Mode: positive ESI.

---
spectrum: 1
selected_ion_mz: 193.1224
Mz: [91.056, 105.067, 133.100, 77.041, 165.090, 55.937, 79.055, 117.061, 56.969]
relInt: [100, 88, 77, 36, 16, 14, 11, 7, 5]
Best ion formula, uncertain: C12H17O2+. The call may need more than this one scan. Some main peaks are unassigned, so the spectrum may be mixed. tR 16.7 min.

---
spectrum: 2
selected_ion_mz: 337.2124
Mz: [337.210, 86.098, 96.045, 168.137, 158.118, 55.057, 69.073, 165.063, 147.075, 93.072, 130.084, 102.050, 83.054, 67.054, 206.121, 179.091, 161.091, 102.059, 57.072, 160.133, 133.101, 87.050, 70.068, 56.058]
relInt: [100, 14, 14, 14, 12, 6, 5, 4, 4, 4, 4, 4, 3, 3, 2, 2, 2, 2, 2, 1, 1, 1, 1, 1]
By mass alone: 133.101 C10H13+, 86.098 C5H12N+, 67.054 C5H7+. Commonly read as 86.098 (leucine or isoleucine immonium), though other structures fit. No confident formula. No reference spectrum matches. tR 16.7 min.

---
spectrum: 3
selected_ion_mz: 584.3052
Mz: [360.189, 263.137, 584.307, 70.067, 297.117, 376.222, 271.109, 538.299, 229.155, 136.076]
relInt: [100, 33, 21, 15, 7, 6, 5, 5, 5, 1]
C30H42N5O7+; most likely C30H41N5O7 as [M+H]+. No structure assigned. A better scan would help confirm this. Estimated probability 0.76. tR 16.7 min.
Fragment ions: 229.155 = C11H21N2O3+; 271.109 = C15H15N2O3+; 360.189 = C14H26N5O6+; 584.307 = C30H42N5O7+ (precursor)

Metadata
Source given for the study: vinegar
MS platform: Agilent 5977B,  TripleTOF5600
Sample metadata: material: commercial vinegar
Project: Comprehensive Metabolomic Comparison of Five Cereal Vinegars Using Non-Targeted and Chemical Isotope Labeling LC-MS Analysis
